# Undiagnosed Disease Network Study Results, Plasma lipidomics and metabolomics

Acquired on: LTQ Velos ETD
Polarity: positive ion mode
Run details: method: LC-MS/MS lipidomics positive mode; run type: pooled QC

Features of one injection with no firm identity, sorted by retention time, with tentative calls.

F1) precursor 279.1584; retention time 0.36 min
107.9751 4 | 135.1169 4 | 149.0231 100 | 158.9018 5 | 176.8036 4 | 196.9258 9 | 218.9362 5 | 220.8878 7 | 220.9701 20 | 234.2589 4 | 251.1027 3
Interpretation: C16H23O4+; most likely C16H22O4 as [M+H]+. No structure assigned. Likely class: Benzene and substituted derivatives. Estimated probability 0.94.
Peak assignments: 149.0231 C8H5O3+ (loss of C8H18O)
Candidates for C16H22O4 [M+H]+, with the chance of each: Dibutyl phthalate, CCCCOC(=O)c1ccccc1C(=O)OCCCC (0.30) | Diisobutyl phthalate, CC(C)COC(=O)c1ccccc1C(=O)OCC(C)C (0.11) | MEHP, CCCCC(CC)COC(=O)c1ccccc1C(=O)O (0.08) | Octyl hydrogen phthalate, CCCCCCCCOC(=O)c1ccccc1C(=O)O (0.05) | none of these (0.46)

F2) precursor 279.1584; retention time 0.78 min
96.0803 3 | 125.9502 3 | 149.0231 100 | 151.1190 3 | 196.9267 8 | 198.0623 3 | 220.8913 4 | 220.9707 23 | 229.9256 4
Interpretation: C16H23O4+; most likely C16H22O4 as [M+H]+. No structure assigned. Likely class: Benzene and substituted derivatives. Estimated probability 0.95.
Peak assignments: 149.0231 C8H5O3+ (loss of C8H18O)
Candidates for C16H22O4 [M+H]+, with the chance of each: Dibutyl phthalate, CCCCOC(=O)c1ccccc1C(=O)OCCCC (0.30) | Diisobutyl phthalate, CC(C)COC(=O)c1ccccc1C(=O)OCC(C)C (0.11) | MEHP, CCCCC(CC)COC(=O)c1ccccc1C(=O)O (0.08) | Octyl hydrogen phthalate, CCCCCCCCOC(=O)c1ccccc1C(=O)O (0.05) | none of these (0.46)

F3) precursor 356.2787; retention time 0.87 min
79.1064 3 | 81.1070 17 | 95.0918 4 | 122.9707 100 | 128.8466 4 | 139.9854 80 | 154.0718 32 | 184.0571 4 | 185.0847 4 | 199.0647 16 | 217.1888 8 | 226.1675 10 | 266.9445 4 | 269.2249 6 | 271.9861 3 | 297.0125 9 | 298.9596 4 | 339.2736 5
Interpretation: Best ion formula, uncertain: C20H38NO4+. This scan alone may not settle the call. Much of the strong signal is not assigned to this ion.

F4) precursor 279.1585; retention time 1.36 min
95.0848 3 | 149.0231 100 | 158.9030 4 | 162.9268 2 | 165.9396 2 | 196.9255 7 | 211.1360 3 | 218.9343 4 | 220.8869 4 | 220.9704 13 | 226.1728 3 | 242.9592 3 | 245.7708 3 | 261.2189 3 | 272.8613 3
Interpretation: C16H23O4+; most likely C16H22O4 as [M+H]+. No structure assigned. Likely class: Benzene and substituted derivatives. Estimated probability 0.94.
Peak assignments: 149.0231 C8H5O3+ (loss of C8H18O)
Candidates for C16H22O4 [M+H]+, with the chance of each: Dibutyl phthalate, CCCCOC(=O)c1ccccc1C(=O)OCCCC (0.30) | Diisobutyl phthalate, CC(C)COC(=O)c1ccccc1C(=O)OCC(C)C (0.11) | MEHP, CCCCC(CC)COC(=O)c1ccccc1C(=O)O (0.08) | Octyl hydrogen phthalate, CCCCCCCCOC(=O)c1ccccc1C(=O)O (0.05) | none of these (0.46)

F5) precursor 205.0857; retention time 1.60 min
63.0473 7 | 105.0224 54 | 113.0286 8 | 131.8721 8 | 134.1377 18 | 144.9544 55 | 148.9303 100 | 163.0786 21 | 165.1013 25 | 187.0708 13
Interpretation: Reads as siloxane background ion. This scan alone may not settle the call. Estimated probability 0.93.

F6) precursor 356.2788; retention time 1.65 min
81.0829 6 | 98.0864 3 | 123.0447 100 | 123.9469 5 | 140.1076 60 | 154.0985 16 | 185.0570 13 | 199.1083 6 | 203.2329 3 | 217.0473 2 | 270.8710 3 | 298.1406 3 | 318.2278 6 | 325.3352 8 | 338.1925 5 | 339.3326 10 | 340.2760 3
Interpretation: Best ion formula, uncertain: C20H38NO4+. Estimated probability 0.54.
Peak assignments: 123.0447 C7H7O2+ | 140.1076 C8H14NO+

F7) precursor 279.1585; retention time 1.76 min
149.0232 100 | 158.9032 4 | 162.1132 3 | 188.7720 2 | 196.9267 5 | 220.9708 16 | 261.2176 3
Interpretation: C16H23O4+; most likely C16H22O4 as [M+H]+. No structure assigned. Likely class: Benzene and substituted derivatives. Estimated probability 0.96.
Peak assignments: 149.0232 C8H5O3+ (loss of C8H18O)
Candidates for C16H22O4 [M+H]+, with the chance of each: Dibutyl phthalate, CCCCOC(=O)c1ccccc1C(=O)OCCCC (0.30) | Diisobutyl phthalate, CC(C)COC(=O)c1ccccc1C(=O)OCC(C)C (0.11) | MEHP, CCCCC(CC)COC(=O)c1ccccc1C(=O)O (0.08) | Octyl hydrogen phthalate, CCCCCCCCOC(=O)c1ccccc1C(=O)O (0.05) | none of these (0.46)

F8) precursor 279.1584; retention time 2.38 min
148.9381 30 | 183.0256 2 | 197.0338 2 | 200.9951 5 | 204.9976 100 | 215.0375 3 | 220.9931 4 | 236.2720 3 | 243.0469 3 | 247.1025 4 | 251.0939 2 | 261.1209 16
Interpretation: Best ion formula, uncertain: C16H23O4+. This scan alone may not settle the call. Much of the strong signal is not assigned to this ion.

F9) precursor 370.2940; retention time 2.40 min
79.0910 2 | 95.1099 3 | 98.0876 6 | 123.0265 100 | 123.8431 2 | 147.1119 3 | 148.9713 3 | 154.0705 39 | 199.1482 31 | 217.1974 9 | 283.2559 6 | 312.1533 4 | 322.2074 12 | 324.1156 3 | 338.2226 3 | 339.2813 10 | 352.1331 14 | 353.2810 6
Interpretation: Best ion formula, uncertain: C21H40NO4+. Much of the strong signal is not assigned to this ion.

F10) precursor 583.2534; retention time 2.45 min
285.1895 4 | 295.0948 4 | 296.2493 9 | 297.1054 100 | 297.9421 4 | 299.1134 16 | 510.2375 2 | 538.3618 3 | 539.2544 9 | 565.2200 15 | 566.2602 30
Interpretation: Best ion formula, uncertain: C33H35N4O6+. This scan alone may not settle the call.

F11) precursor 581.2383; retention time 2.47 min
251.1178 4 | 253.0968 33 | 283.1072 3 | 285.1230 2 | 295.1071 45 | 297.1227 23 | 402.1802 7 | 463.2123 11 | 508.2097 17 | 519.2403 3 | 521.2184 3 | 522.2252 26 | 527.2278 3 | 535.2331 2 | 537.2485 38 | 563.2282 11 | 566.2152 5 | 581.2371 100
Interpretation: C33H33N4O6+; most likely C33H32N4O6 as [M+H]+. No structure assigned. Likely class: Tetrapyrroles and derivatives. Estimated probability 0.75.
Peak assignments: 251.1178 C16H15N2O+ | 253.0968 C15H13N2O2+ | 283.1072 C16H15N2O3+ | 285.1230 C16H17N2O3+ | 295.1071 C17H15N2O3+ | 297.1227 C17H17N2O3+ | 402.1802 C24H24N3O3+ (loss of C9H9NO3) | 519.2403 C32H31N4O3+ (loss of CH2O3) | 521.2184 C31H29N4O4+ (loss of C2H4O2) | 527.2278 C30H31N4O5+ (loss of C3H2O) | 535.2331 C32H31N4O4+ (loss of CH2O2) | 537.2485 C32H33N4O4+ (loss of CO2) | 563.2282 C33H31N4O5+ (loss of H2O) | 566.2152 C32H30N4O6+• | 581.2371 C33H33N4O6+ precursor

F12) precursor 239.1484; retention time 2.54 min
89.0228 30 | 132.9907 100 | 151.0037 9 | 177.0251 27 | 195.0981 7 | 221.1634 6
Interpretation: Ion formula C10H23O6+; adduct and structure open. This scan alone may not settle the call. Much of the strong signal is not assigned to this ion.

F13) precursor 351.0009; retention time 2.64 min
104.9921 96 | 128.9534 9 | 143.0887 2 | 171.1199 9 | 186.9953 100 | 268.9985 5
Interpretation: Reads as salt cluster ion (C8H12O8Na5+). Estimated probability 0.97.

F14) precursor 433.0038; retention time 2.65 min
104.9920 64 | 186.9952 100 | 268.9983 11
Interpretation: Reads as salt cluster ion (C10H15O10Na6+). Estimated probability 0.87.

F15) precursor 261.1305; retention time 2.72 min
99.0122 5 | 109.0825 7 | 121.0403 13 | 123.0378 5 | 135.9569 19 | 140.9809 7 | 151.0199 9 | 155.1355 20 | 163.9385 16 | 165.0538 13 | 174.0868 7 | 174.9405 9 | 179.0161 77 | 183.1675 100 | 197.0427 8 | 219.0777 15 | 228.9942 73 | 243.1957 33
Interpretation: Best ion formula, uncertain: C10H22NaO6+. This ion alone may not settle the call. Much of the strong signal is not assigned to this ion.

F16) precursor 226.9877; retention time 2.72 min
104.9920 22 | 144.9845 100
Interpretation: Reads as salt cluster ion (C4H7O5Na4+). Estimated probability 0.97.

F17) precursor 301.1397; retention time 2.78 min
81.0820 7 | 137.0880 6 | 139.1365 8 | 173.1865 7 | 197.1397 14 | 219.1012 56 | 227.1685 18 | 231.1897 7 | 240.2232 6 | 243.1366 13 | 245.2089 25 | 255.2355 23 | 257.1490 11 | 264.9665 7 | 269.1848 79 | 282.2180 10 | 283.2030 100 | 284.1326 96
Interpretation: Best ion formula, uncertain: C16H22NaO4+. This scan alone may not settle the call. Much of the strong signal is not assigned to this ion.

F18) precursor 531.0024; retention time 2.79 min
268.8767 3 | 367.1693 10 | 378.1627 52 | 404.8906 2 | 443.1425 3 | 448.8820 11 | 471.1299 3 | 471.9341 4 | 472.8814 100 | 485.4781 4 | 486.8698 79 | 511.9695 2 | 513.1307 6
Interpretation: Reads as inorganic or metal-containing ion. This scan alone may not settle the call. Estimated probability 0.65.

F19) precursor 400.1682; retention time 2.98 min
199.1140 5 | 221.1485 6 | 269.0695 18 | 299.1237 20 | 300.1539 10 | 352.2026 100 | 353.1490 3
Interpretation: Tentatively Quetiapine Sulfoxide, [O-][S+]1c2ccccc2N=C(N2CCN(CCOCCO)CC2)c2ccccc21 or a related isomer (C21H25N3O3S, [M+H]+). Estimated probability 0.58.
Peak assignments: 199.1140 C11H19OS+ | 300.1539 C19H24OS+• | 352.2026 C21H26N3O2+ (loss of OS)
Candidates for C21H25N3O3S [M+H]+, with the chance of each: Quetiapine Sulfoxide, [O-][S+]1c2ccccc2N=C(N2CCN(CCOCCO)CC2)c2ccccc21 (0.26) | none of these (0.74)

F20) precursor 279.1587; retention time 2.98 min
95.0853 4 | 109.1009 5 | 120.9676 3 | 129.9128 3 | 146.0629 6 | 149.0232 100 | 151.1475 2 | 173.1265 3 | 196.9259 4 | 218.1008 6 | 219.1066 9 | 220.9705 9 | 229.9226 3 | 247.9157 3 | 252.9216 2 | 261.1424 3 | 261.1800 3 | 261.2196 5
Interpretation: C16H23O4+; most likely C16H22O4 as [M+H]+. No structure assigned. Likely class: Benzene and substituted derivatives. Estimated probability 0.92.
Peak assignments: 95.0853 C7H11+ (loss of C9H12O4) | 109.1009 C8H13+ (loss of C8H10O4) | 149.0232 C8H5O3+ (loss of C8H18O)
Candidates for C16H22O4 [M+H]+, with the chance of each: Dibutyl phthalate, CCCCOC(=O)c1ccccc1C(=O)OCCCC (0.30) | Diisobutyl phthalate, CC(C)COC(=O)c1ccccc1C(=O)OCC(C)C (0.11) | MEHP, CCCCC(CC)COC(=O)c1ccccc1C(=O)O (0.08) | Octyl hydrogen phthalate, CCCCCCCCOC(=O)c1ccccc1C(=O)O (0.05) | none of these (0.46)

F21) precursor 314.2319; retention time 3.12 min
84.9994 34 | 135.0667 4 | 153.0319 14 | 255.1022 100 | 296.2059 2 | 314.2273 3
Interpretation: Best ion formula, uncertain: C17H32NO4+. This scan alone may not settle the call. Much of the strong signal is not assigned to this ion.

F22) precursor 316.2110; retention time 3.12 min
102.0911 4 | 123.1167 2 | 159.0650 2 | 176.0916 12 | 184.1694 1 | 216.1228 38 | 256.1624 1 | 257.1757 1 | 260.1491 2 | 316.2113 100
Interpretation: [M+H]+ of C16H29NO5; best candidate, uncertain: COC(=O)CCC(=O)OCCN1C(C)(C)CC(O)CC1(C)C. Estimated probability 0.64.
Peak assignments: 102.0911 C5H12NO+ | 123.1167 C9H15+ (loss of C7H15NO5) | 159.0650 C7H11O4+ (loss of C9H19NO) | 176.0916 C7H14NO4+ (loss of C9H16O) | 216.1228 C10H18NO4+ (loss of C6H12O) | 260.1491 C12H22NO5+ (loss of C4H8) | 316.2113 C16H30NO5+ precursor
Candidates for C16H29NO5 [M+H]+, with the chance of each: COC(=O)CCC(=O)OCCN1C(C)(C)CC(O)CC1(C)C (0.64) | C=C(CC(=O)OC)OOCCN1C(C)(C)CC(O)CC1(C)C (0.06) | COC(=O)CCC(=O)OCCN1C(C)(C)CCC(O)C1(C)C (0.03) | none of these (0.27)

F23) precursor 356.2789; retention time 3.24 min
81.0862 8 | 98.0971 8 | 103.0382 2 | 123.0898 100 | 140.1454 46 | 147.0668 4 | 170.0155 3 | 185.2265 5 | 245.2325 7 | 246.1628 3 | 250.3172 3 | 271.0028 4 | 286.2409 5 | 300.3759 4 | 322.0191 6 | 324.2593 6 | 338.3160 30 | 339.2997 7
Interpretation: Best ion formula, uncertain: C20H38NO4+. This scan alone may not settle the call. Much of the strong signal is not assigned to this ion.

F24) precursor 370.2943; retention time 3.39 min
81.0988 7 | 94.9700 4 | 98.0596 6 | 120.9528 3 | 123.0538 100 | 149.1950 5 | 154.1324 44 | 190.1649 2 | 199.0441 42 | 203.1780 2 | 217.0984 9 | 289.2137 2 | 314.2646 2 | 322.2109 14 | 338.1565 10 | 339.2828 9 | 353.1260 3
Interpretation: Best ion formula, uncertain: C21H40NO4+. This scan alone may not settle the call.

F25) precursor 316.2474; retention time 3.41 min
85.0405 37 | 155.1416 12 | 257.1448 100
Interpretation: Best ion formula, uncertain: C17H34NO4+. This scan alone may not settle the call. Much of the strong signal is not assigned to this ion.
